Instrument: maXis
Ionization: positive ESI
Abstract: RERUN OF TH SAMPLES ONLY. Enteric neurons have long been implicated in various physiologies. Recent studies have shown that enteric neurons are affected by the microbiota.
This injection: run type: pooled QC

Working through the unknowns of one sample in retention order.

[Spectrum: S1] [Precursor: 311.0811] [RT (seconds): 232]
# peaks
- 311.080;22 "precursor"
- 245.104;12 "C12H13N4O2+ loss of H2O2S"
- 230.077;4
- 218.024;13 "C6H8N3O4S+ loss of C6H7N"
- 173.058;7
- 157.079;8
- 157.011;4
- 156.076;100 "C6H10N3O2+"
- 156.011;38 "C6H6NO2S+"
- 155.069;10
- 154.063;11 "C8H10O3+•"
- 127.050;4 "C5H7N2O2+"
- 108.044;34 "C6H6NO+"
- 92.049;19 "C6H6N+"
Result: [M+H]+ of C12H14N4O4S, probably Sulfadimethoxine, COc1cc(NS(=O)(=O)c2ccc(N)cc2)nc(OC)n1.
Structure candidates for C12H14N4O4S [M+H]+, most likely first: Sulfadimethoxine, COc1cc(NS(=O)(=O)c2ccc(N)cc2)nc(OC)n1 (0.79) | sulphamoprine, COc1cc(OC)nc(NS(=O)(=O)c2ccc(N)cc2)n1 (0.09) | Sulfadoxine, COc1ncnc(NS(=O)(=O)c2ccc(N)cc2)c1OC (0.05) | not listed (0.07)

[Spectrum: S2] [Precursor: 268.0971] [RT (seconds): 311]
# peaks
- 268.098;100 "precursor"
- 224.950;5
- 213.115;7
- 212.107;43 "C14H14NO+ loss of C2O2"
- 184.113;46 "C13H14N+ loss of C3O3"
- 156.090;8
- 130.998;6
- 84.960;6
Result: Ion formula C16H14NO3+; adduct and structure open. Class: Coumarins and derivatives. A better scan would help confirm this.
Structure candidates for C16H15NO4 [M+H-H2O]+, most likely first: Coumarin 343, O=C(O)c1cc2cc3c4c(c2oc1=O)CCCN4CCC3 (0.30) | not listed (0.70)

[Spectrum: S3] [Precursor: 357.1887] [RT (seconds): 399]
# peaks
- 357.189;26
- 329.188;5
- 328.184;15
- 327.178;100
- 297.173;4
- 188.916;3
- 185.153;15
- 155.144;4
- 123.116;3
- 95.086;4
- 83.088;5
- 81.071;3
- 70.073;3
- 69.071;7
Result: Losses from the precursor: CH2O to 327.178. Formula candidates: C22H29O2S+ (42% of fragment height). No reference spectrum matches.

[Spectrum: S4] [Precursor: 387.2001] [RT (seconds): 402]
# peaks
- 387.198;55 "precursor"
- 385.240;3
- 358.193;3
- 357.187;23 "C16H30NaO7+ loss of CH2O"
- 329.178;3
- 328.178;12
- 327.178;100 "C15H28NaO6+ loss of C2H4O2"
- 215.054;5
- 185.154;20 "C11H21O2+"
- 185.041;3
- 183.137;2
- 155.145;7
- 83.085;6 "C6H11+"
- 69.070;3
Result: Best ion formula, uncertain: C17H32NaO8+.

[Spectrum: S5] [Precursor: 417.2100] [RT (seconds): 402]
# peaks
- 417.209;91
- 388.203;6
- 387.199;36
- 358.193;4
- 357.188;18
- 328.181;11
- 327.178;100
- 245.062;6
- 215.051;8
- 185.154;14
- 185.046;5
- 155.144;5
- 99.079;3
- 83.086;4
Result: Losses from the precursor: CH2O to 387.199, C2H4O2 to 357.188. Formula: undetermined. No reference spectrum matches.

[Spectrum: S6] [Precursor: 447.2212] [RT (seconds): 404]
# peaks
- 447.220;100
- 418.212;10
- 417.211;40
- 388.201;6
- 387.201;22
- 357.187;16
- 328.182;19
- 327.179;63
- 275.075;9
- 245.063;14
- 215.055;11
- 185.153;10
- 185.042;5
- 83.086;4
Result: Losses from the precursor: CH2O to 417.211. Small ions: 83.086 C6H11+. Formula: undetermined. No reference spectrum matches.

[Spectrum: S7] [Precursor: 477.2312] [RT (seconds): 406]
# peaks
- 477.230;100 "precursor"
- 475.325;18
- 448.228;7
- 447.219;23 "C19H36NaO10+ loss of CH2O"
- 418.218;5
- 417.208;24 "C18H34NaO9+ loss of C2H4O2"
- 387.201;21 "C19H31O8+ loss of CH7NaO3"
- 357.188;18 "C16H30NaO7+"
- 328.181;10
- 327.178;53 "C15H28NaO6+"
- 275.075;14
- 245.061;11
- 215.055;17 "C9H11O6+"
- 185.153;11 "C11H21O2+"
Result: Best ion formula, uncertain: C20H38NaO11+.

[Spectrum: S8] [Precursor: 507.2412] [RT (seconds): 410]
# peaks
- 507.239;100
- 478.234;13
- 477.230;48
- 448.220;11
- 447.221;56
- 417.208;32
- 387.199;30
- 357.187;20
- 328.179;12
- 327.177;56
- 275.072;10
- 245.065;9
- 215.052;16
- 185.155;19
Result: Losses from the precursor: CH2O to 477.230, C2H4O2 to 447.221, C6H12O6 to 327.177. Formula: undetermined. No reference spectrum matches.

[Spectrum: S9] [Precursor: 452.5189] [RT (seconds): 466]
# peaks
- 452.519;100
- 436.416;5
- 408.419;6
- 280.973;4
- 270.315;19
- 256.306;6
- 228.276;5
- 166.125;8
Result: Best ion formula, uncertain: C31H66N+.

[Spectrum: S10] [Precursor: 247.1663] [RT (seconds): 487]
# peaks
- 221.150;4 "C10H17N6+ loss of C2H2"
- 203.141;6
- 165.112;13 "C8H13N4+ loss of C4H6N2"
- 148.087;18 "C8H10N3+ loss of C4H9N3"
- 125.090;7
- 124.087;100 "C6H10N3+"
- 107.062;6
- 100.973;4
- 83.061;11 "C4H7N2+"
Result: Best ion formula, uncertain: C12H19N6+.

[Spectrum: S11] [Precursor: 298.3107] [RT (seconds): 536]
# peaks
- 298.310;100 "precursor"
- 256.299;6 "C17H38N+ loss of C2H2O"
- 186.218;2
- 184.890;2
- 163.078;2
- 74.061;7 "C3H8NO+"
- 71.085;2 "C5H11+"
Result: Ion C19H40NO+, likely [M+H]+ of C19H39NO; structure open. A better scan would help confirm this.

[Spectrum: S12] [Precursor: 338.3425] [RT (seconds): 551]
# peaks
- 338.340;82 "precursor"
- 321.314;56 "C22H41O+ loss of NH3"
- 303.305;44 "C22H39+ loss of H2O + NH3"
- 149.131;80 "C11H17+"
- 135.117;86 "C10H15+"
- 121.101;79 "C9H13+"
- 114.092;55 "C6H12NO+"
- 111.080;50 "C7H11O+"
- 100.076;42 "C5H10NO+"
- 97.101;100 "C7H13+"
- 97.064;33 "C6H9O+"
- 95.085;84 "C7H11+"
- 83.085;84 "C6H11+"
- 81.070;37 "C6H9+"
Result: Ion C22H44NO+, likely [M+H]+ of C22H43NO; structure open.

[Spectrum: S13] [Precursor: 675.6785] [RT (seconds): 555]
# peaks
- 339.343;28
- 338.341;100 "C22H44NO+"
- 322.318;5
- 321.316;27 "C22H41O+"
- 304.302;5
- 303.302;8
- 184.890;7
- 163.150;4
- 135.115;5
- 128.107;5 "C7H14NO+"
- 125.131;6
- 114.091;4 "C6H12NO+"
- 111.118;4
- 109.102;6 "C8H13+"
Result: Ion formula C44H87N2O2+; adduct and structure open. A better scan would help confirm this.

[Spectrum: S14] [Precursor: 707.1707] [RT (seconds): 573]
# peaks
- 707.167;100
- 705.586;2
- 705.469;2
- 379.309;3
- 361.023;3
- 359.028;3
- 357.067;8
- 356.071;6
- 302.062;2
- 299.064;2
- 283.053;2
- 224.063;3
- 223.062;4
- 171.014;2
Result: Reads as siloxane background ion. A better scan would help confirm this.

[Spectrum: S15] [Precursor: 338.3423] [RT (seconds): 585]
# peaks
- 338.341;69 "precursor"
- 149.133;77 "C11H17+"
- 135.116;96 "C10H15+"
- 125.096;58 "C8H13O+"
- 121.102;83 "C9H13+"
- 114.091;76 "C6H12NO+"
- 111.116;59 "C8H15+"
- 111.081;65 "C7H11O+"
- 107.086;66 "C8H11+"
- 100.075;68 "C5H10NO+"
- 97.101;100 "C7H13+"
- 95.086;97 "C7H11+"
- 83.086;100 "C6H11+"
- 69.071;62 "C5H9+"
Result: Ion C22H44NO+, likely [M+H]+ of C22H43NO; structure open. Class: Fatty Acyls.

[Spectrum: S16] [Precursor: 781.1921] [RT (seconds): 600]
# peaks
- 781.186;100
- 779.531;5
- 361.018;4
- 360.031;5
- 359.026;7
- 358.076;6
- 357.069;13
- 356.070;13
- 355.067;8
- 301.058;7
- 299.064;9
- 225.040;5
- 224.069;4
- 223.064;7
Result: Reads as siloxane background ion. A better scan would help confirm this.

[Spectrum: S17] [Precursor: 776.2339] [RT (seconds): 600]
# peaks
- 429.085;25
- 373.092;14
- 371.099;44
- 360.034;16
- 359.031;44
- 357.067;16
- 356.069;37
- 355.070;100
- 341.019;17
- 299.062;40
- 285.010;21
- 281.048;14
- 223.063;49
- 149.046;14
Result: Small ions: 149.046 C6H5N4O+. Formula: undetermined. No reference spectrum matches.

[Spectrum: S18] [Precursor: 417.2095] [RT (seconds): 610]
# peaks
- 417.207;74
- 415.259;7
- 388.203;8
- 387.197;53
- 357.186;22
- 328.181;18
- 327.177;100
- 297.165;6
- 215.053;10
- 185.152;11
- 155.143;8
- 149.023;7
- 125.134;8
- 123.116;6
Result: Losses from the precursor: CH2O to 387.197, C2H4O2 to 357.186. Small ions: 155.143 C10H19O+, 123.116 C9H15+. Formula: undetermined. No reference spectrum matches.

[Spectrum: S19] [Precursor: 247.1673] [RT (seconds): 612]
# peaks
- 206.136;6
- 189.125;4
- 165.114;9 "C8H13N4+ loss of C4H6N2"
- 148.086;32 "C8H10N3+ loss of C4H9N3"
- 125.094;6
- 124.087;100 "C6H10N3+"
- 107.059;13 "C6H7N2+"
- 83.061;4
- 66.033;5 "C4H4N+"
Result: Best ion formula, uncertain: C12H19N6+.

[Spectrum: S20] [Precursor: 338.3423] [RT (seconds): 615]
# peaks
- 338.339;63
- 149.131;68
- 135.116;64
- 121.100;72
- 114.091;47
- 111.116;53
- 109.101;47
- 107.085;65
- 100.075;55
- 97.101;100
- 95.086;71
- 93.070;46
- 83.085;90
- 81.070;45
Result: Small ions: 135.116 C10H15+, 114.091 C6H12NO+, 109.101 C8H13+, 107.085 C8H11+, 97.101 C7H13+, 95.086 C7H11+, 93.070 C7H9+, 81.070 C6H9+. Formula: undetermined. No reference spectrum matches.

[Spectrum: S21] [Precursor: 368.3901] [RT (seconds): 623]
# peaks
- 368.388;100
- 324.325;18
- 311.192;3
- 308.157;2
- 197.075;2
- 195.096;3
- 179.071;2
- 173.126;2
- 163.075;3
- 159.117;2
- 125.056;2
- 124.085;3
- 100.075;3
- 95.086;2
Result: Small ions: 159.117 C12H15+, 100.075 C5H10NO+. Formula candidates: C24H50NO+ (26% of fragment height). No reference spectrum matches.

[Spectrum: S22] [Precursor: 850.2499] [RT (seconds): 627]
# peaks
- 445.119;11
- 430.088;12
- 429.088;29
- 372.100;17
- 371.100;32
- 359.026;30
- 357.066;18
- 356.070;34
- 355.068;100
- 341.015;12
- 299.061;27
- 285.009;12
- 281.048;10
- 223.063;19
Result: Reads as siloxane background ion.

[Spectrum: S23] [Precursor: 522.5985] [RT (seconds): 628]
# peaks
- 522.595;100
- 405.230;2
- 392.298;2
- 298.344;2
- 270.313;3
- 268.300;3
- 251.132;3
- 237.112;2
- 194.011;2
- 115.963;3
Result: Best ion formula, uncertain: C36H76N+.

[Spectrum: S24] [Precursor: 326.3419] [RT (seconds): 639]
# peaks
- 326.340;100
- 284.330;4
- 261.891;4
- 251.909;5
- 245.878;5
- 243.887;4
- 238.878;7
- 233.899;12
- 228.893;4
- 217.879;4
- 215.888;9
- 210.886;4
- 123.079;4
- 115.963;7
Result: Losses from the precursor: C2H2O to 284.330. Formula: undetermined. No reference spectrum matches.

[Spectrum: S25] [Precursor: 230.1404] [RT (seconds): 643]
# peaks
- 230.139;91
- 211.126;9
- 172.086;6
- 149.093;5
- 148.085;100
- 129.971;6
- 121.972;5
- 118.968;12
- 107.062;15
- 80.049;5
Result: Best ion formula, uncertain: C12H16N5+. This ion alone may not settle the call. Some main peaks are unassigned, so the spectrum may be mixed.

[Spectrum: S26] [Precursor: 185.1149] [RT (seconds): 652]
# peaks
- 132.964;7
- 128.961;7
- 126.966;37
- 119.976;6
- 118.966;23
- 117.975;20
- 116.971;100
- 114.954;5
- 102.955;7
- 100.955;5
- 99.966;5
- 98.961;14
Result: Reads as inorganic or metal-containing ion.

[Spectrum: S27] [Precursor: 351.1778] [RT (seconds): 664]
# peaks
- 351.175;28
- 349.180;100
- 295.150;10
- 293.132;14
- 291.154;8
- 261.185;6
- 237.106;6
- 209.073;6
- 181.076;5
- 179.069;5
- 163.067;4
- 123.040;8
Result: Best ion formula, uncertain: C17H28NaO6+. The call may need more than this one scan. Some main peaks are unassigned, so the spectrum may be mixed.

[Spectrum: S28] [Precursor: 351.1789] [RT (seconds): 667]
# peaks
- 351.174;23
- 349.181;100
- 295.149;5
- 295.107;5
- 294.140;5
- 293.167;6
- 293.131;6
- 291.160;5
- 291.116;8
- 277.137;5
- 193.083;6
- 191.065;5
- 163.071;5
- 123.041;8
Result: Best ion formula, uncertain: C17H28NaO6+. The call may need more than this one scan. Some main peaks are unassigned, so the spectrum may be mixed.

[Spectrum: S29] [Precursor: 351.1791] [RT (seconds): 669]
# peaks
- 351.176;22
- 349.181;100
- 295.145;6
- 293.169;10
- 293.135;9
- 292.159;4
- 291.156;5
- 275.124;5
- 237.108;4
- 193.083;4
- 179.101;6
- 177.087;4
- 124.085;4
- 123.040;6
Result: Best ion formula, uncertain: C17H28NaO6+. The call may need more than this one scan. Some main peaks are unassigned, so the spectrum may be mixed.
